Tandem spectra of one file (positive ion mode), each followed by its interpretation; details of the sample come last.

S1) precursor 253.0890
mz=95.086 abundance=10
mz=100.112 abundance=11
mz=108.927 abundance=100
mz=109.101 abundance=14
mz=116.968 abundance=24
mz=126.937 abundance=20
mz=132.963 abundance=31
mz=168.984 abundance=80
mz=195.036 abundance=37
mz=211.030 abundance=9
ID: By mass alone: 109.101 C8H13+, 95.086 C7H11+. Formula: undetermined. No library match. Retention time: 2382 s.

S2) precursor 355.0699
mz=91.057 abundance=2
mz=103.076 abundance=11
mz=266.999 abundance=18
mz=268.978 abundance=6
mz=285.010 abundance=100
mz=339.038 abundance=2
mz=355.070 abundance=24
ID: Likely siloxane background ion. Retention time: 2415 s.

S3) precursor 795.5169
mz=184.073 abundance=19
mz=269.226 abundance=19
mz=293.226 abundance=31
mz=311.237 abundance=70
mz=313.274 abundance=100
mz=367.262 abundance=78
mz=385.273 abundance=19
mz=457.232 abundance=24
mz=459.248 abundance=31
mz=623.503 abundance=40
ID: Likely formula C44H77O11P ([M+H-H2O]+, ion C44H76O10P+). Retention time: 2418 s.
Peak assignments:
- m/z 184.073 C9H12O4+•
- m/z 269.226 C20H29+
- m/z 293.226 C22H29+
- m/z 311.237 C22H31O+
- m/z 313.274 C19H37O3+

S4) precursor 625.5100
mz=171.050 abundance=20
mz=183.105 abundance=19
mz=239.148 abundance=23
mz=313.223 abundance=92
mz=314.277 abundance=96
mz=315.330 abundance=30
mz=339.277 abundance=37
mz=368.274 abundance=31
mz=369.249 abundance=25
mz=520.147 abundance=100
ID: Best ion formula, uncertain: C41H67O4+. The selected precursor is its M+2 isotope peak. Retention time: 2431 s.

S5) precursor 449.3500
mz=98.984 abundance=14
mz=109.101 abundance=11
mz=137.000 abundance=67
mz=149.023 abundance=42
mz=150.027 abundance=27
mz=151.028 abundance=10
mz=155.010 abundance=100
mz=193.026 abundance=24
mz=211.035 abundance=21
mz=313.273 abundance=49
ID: By mass alone: 109.101 C8H13+. Formula: undetermined. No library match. Retention time: 2460 s.

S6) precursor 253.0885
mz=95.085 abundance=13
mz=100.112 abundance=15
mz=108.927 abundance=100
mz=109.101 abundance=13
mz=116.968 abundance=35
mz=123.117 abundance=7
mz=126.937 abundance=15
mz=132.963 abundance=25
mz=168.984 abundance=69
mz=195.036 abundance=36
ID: By mass alone: 123.117 C9H15+, 109.101 C8H13+, 95.085 C7H11+. Formula: undetermined. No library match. Retention time: 2484 s.

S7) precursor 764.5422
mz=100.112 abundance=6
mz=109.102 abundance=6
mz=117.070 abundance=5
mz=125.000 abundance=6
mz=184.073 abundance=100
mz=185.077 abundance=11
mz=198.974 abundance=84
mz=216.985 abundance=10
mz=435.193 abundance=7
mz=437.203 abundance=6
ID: Probably PS 34:0, C40H78NO10P, as [M+H]+. Retention time: 2500 s.
Peak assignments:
- m/z 100.112 C6H14N+
- m/z 109.102 C8H13+
- m/z 117.070 C9H9+
- m/z 125.000 C2H6O4P+
- m/z 184.073 C5H15NO4P+

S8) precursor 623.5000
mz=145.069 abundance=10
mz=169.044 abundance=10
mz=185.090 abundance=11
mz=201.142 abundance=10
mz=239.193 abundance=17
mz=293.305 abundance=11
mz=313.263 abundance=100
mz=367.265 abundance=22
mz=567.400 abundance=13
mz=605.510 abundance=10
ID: Composition C41H67O4+; not identified further. This scan alone may not settle the call. Some main peaks are unassigned, so the spectrum may be mixed. Retention time: 2506 s.

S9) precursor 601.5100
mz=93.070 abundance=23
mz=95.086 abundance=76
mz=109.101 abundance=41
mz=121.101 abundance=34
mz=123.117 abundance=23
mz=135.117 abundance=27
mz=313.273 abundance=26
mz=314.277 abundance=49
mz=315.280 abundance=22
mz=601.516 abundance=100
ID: By mass alone: 135.117 C10H15+, 123.117 C9H15+, 121.101 C9H13+, 109.101 C8H13+, 95.086 C7H11+, 93.070 C7H9+. Formula: undetermined. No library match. Retention time: 2508 s.

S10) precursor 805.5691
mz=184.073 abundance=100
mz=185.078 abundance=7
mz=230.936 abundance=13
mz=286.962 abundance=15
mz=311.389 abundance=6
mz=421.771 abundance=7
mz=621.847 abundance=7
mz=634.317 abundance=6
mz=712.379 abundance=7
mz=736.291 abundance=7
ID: A weak lead: PS 36:2, C42H78NO10P, [M+NH4]+. Retention time: 2530 s.
Peak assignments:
- m/z 184.073 C5H15NO4P+

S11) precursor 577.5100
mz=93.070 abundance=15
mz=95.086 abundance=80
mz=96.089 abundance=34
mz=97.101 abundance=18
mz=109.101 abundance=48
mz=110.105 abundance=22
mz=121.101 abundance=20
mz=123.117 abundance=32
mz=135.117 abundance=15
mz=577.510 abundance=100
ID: By mass alone: 135.117 C10H15+, 123.117 C9H15+, 121.101 C9H13+, 109.101 C8H13+, 97.101 C7H13+, 95.086 C7H11+, 93.070 C7H9+. Formula: undetermined. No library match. Retention time: 2531 s.

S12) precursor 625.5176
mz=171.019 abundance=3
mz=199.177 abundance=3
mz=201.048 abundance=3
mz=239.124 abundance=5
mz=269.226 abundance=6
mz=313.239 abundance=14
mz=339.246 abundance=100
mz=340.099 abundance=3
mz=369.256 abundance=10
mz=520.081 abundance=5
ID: Composition C41H69O4+; not identified further. This scan alone may not settle the call. Some main peaks are unassigned, so the spectrum may be mixed. Retention time: 2549 s.

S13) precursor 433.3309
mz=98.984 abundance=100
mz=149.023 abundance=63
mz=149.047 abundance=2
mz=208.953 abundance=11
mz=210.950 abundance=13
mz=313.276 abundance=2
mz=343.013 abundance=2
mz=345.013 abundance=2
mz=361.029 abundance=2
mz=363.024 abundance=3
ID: Best ion formula, uncertain: C27H45O4+. Some main peaks are unassigned, so the spectrum may be mixed. Retention time: 2561 s.

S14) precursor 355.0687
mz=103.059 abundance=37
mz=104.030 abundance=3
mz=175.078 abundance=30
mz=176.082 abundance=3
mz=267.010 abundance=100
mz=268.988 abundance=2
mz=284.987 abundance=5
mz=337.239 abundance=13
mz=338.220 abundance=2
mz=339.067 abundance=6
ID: Likely siloxane background ion. This scan alone may not settle the call. Retention time: 2573 s.

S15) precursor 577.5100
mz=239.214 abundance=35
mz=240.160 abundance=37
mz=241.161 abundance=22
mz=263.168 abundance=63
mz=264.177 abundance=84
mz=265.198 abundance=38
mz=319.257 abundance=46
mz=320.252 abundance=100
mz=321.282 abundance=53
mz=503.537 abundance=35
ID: Formula: undetermined. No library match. Retention time: 2591 s.

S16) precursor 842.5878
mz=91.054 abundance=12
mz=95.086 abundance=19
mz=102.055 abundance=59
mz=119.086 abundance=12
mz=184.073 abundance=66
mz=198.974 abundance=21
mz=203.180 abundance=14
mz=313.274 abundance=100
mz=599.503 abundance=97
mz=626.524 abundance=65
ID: By mass alone: 119.086 C9H11+, 102.055 C4H8NO2+, 95.086 C7H11+, 91.054 C7H7+. Formula: undetermined. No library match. Retention time: 2597 s.

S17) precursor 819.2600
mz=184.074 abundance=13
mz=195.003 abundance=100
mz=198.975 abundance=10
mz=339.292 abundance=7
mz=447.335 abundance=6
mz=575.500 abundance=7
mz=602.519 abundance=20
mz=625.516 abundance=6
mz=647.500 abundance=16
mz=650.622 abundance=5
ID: Formula: undetermined. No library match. Retention time: 2616 s.

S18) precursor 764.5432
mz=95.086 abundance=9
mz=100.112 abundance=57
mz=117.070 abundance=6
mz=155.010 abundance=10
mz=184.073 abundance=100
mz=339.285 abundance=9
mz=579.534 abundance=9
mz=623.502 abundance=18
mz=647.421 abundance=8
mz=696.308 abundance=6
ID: Likely formula C40H78NO10P ([M+H]+, ion C40H79NO10P+). Retention time: 2619 s.
Peak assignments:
- m/z 95.086 C7H11+
- m/z 100.112 C6H14N+
- m/z 117.070 C9H9+
- m/z 155.010 C3H8O5P+
- m/z 184.073 C5H15NO4P+
- m/z 579.534 C37H71O4+
- m/z 623.502 C34H72O7P+

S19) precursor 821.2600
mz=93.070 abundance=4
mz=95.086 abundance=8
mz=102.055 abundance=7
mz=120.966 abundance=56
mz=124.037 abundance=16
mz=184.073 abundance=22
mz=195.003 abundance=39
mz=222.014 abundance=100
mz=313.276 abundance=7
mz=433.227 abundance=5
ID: By mass alone: 102.055 C4H8NO2+, 95.086 C7H11+. Formula: undetermined. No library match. Retention time: 2623 s.

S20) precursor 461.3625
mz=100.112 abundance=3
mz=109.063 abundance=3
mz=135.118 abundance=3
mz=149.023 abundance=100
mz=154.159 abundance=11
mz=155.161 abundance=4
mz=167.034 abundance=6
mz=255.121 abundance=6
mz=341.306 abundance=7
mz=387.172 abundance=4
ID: Likely formula C29H48O4 ([M+H]+, ion C29H49O4+). This scan alone may not settle the call. Retention time: 2624 s.
Peak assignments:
- m/z 149.023 C8H5O3+
- m/z 167.034 C8H7O4+
- m/z 341.306 C21H41O3+
Ranked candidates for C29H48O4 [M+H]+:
- 1-O-decyl 2-O-undecyl benzene-1,2-dicarboxylate, CCCCCCCCCCCOC(=O)c1ccccc1C(=O)OCCCCCCCCCC (0.14)
- 2-henicosoxycarbonylbenzoic acid, CCCCCCCCCCCCCCCCCCCCCOC(=O)c1ccccc1C(=O)O (0.05)
- not listed (0.81)

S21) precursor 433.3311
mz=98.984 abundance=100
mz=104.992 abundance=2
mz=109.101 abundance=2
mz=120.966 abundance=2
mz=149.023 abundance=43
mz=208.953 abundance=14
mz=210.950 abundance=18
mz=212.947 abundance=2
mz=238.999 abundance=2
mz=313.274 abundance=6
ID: Best ion formula, uncertain: C27H45O4+. Some main peaks are unassigned, so the spectrum may be mixed. Retention time: 2629 s.

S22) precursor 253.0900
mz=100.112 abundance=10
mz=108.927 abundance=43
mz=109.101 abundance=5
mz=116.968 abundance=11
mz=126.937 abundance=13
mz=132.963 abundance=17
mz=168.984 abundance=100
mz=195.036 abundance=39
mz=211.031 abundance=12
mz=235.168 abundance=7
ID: By mass alone: 109.101 C8H13+. Formula: undetermined. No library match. Retention time: 2632 s.

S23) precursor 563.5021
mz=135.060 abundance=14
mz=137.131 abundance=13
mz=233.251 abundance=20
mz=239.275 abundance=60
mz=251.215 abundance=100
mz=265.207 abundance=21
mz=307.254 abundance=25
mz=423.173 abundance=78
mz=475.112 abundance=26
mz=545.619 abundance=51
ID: Composition C36H67O4+; not identified further. This scan alone may not settle the call. Retention time: 2646 s.

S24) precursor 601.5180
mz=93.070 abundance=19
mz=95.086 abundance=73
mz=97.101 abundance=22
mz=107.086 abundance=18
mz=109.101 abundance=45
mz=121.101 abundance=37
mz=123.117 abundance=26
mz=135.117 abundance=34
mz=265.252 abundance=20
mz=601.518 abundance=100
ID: Likely formula C39H70O5 ([M+H-H2O]+, ion C39H69O4+). Retention time: 2647 s.
Peak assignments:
- m/z 93.070 C7H9+
- m/z 95.086 C7H11+
- m/z 97.101 C7H13+
- m/z 107.086 C8H11+
- m/z 109.101 C8H13+
- m/z 121.101 C9H13+
- m/z 123.117 C9H15+
- m/z 135.117 C10H15+
- m/z 265.252 C18H33O+
- m/z 601.518 C39H69O4+ (precursor)

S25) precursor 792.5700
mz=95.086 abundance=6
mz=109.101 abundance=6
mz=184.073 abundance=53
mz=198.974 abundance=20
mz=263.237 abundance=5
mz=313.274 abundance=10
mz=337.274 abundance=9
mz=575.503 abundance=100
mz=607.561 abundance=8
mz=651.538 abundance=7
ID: By mass alone: 109.101 C8H13+, 95.086 C7H11+. Formula: undetermined. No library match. Retention time: 2655 s.

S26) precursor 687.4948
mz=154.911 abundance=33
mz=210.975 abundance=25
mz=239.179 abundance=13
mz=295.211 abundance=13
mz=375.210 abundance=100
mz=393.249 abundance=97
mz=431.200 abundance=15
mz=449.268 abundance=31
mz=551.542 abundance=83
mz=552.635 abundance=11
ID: Best ion formula, uncertain: C38H72O8P+. Retention time: 2667 s.

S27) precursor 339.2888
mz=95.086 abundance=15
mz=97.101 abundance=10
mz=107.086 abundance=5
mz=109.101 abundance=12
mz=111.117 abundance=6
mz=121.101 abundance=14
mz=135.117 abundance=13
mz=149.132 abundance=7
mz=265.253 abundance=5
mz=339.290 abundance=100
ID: Likely formula C21H40O4 ([M+H-H2O]+, ion C21H39O3+). Retention time: 2701 s.
Peak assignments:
- m/z 95.086 C7H11+
- m/z 97.101 C7H13+
- m/z 107.086 C8H11+
- m/z 109.101 C8H13+
- m/z 111.117 C8H15+
- m/z 121.101 C9H13+
- m/z 135.117 C10H15+
- m/z 149.132 C11H17+
- m/z 265.253 C18H33O+ (C3H6O2 lost)
- m/z 339.290 C21H39O3+ (precursor)

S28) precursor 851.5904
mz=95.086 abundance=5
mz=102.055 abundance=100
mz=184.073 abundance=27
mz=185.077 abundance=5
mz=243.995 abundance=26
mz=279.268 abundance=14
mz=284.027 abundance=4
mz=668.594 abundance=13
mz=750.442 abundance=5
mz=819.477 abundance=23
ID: By mass alone: 102.055 C4H8NO2+, 95.086 C7H11+. Formula: undetermined. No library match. Retention time: 2716 s.

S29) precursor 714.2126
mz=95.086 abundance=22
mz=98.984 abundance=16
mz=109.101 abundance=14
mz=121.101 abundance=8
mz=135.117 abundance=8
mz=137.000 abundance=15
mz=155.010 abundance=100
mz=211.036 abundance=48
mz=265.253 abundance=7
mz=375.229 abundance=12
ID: By mass alone: 135.117 C10H15+, 121.101 C9H13+, 109.101 C8H13+, 95.086 C7H11+. Formula: undetermined. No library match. Retention time: 2722 s.

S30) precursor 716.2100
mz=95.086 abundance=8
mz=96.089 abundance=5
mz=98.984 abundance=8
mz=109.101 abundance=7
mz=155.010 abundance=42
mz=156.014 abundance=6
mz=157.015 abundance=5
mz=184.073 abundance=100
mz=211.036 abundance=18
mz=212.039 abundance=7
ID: By mass alone: 109.101 C8H13+, 95.086 C7H11+. Formula: undetermined. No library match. Retention time: 2726 s.

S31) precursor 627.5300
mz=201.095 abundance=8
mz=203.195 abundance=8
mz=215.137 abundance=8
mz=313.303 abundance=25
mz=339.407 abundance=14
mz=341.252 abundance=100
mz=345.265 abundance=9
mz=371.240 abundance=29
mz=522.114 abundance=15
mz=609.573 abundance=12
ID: Composition C41H71O4+; not identified further. This scan alone may not settle the call. Some main peaks are unassigned, so the spectrum may be mixed. Retention time: 2734 s.

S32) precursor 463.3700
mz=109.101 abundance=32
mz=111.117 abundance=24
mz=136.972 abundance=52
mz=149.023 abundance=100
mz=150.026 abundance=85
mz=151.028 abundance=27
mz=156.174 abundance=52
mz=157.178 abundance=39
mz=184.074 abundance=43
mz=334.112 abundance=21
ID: By mass alone: 156.174 C10H22N+, 111.117 C8H15+, 109.101 C8H13+. Formula: undetermined. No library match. Retention time: 2734 s.

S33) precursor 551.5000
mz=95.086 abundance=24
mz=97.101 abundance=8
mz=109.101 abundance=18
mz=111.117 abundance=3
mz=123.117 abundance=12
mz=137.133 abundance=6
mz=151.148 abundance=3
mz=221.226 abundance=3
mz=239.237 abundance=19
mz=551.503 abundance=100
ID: Composition C35H67O4+; not identified further. Retention time: 2758 s.
Peak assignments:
- m/z 95.086 C7H11+
- m/z 97.101 C7H13+
- m/z 109.101 C8H13+
- m/z 111.117 C8H15+
- m/z 123.117 C9H15+
- m/z 137.133 C10H17+
- m/z 151.148 C11H19+
- m/z 221.226 C16H29+
- m/z 239.237 C16H31O+
- m/z 551.503 C35H67O4+ (precursor)

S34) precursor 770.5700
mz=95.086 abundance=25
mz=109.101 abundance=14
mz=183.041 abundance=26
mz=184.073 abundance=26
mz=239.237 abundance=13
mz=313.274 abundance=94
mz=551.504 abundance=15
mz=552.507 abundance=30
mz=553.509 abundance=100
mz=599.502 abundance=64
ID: Probably PE 38:3, C43H80NO8P, as [M+H]+. Retention time: 2784 s.
Peak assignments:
- m/z 95.086 C7H11+
- m/z 109.101 C8H13+
- m/z 183.041 C5H12O5P+
- m/z 184.073 C5H15NO4P+
- m/z 239.237 C16H31O+
- m/z 313.274 C19H37O3+
- m/z 551.504 C35H67O4+
- m/z 599.502 C39H67O4+

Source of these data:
Species: Mus musculus
Mass spectrometer: LTQ Orbitrap Velos
Method: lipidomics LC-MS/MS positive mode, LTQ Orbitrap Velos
Time: 7 days
Material: lung
Study: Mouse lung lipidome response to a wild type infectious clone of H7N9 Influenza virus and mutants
